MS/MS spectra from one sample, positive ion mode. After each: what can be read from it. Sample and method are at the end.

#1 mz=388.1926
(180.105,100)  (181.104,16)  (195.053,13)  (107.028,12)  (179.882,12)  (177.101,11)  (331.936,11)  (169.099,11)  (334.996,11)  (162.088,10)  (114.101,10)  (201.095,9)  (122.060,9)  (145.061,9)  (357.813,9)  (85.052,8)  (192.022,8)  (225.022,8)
Low-mass fragments fit 122.060 C7H8NO+, 114.101 C5H12N3+. No formula scored well. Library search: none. Eluted at 52 s.

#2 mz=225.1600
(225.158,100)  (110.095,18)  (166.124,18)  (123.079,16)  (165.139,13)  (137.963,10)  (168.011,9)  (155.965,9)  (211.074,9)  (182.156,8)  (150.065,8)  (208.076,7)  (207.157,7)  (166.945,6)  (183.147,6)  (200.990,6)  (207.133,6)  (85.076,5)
Tentative composition C12H21N2O2+. Eluted at 127 s.

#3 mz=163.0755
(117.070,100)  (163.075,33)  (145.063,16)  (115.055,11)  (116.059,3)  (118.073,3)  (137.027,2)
Neutral losses: CH2O2 to 117.070. Ranked ion formulas (unconfirmed): C10H11O2+ 0.93. Top candidate: [M+H]+ of C10H10O2. If C10H11O2+: peaks explained: 117.070 C9H9+, 115.055 C9H7+. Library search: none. Eluted at 148 s.

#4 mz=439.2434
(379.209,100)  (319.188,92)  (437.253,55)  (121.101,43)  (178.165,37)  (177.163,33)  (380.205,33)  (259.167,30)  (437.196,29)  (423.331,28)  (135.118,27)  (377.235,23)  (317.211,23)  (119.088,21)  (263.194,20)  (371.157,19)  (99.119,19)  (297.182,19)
Low-mass fragments fit 121.101 C9H13+. No formula scored well. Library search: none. Eluted at 339 s.

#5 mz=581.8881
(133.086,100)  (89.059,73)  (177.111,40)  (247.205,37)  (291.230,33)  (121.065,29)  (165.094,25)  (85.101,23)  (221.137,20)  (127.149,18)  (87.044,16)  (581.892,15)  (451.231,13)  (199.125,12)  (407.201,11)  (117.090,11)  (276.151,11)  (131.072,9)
Low-mass fragments fit 127.149 C9H19+, 89.059 C4H9O2+, 87.044 C4H7O2+, 85.101 C6H13+. Commonly read as 89.059 (polyethylene glycol unit), though other structures fit. No formula scored well. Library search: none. Eluted at 374 s.

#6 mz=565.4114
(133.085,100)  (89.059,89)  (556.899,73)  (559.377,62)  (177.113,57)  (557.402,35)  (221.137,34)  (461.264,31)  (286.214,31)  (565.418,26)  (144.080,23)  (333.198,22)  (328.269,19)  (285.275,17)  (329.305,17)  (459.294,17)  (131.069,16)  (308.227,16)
Low-mass fragments fit 144.080 C10H10N+, 89.059 C4H9O2+. Commonly read as 89.059 (polyethylene glycol unit), though other structures fit. No formula scored well. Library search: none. Eluted at 420 s.

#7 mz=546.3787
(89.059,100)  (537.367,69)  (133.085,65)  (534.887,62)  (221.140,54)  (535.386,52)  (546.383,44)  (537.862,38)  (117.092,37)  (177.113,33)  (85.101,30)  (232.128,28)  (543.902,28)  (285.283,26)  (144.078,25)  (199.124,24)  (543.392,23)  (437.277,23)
Low-mass fragments fit 117.092 C6H13O2+, 89.059 C4H9O2+, 85.101 C6H13+. Commonly read as 89.059 (polyethylene glycol unit), though other structures fit. No formula scored well. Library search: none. Eluted at 421 s.

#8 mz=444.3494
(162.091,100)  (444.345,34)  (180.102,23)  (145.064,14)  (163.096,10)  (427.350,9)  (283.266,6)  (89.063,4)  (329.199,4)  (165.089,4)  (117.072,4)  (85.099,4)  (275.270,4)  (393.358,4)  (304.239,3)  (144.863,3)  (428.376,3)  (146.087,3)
Tentative composition C28H46NO3+. A better scan would help confirm this. Estimated probability 0.80. Eluted at 449 s.
Peak assignments: 145.064 = C10H9O+; 162.091 = C10H12NO+; 180.102 = C10H14NO2+; 444.345 = C28H46NO3+ precursor

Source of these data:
Organism: Homo sapiens
Mass spectrometer: maXis
Study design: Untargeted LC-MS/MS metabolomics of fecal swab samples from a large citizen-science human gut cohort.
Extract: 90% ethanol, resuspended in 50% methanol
Material: feces
Project: AmericanGut3K dataset
Repository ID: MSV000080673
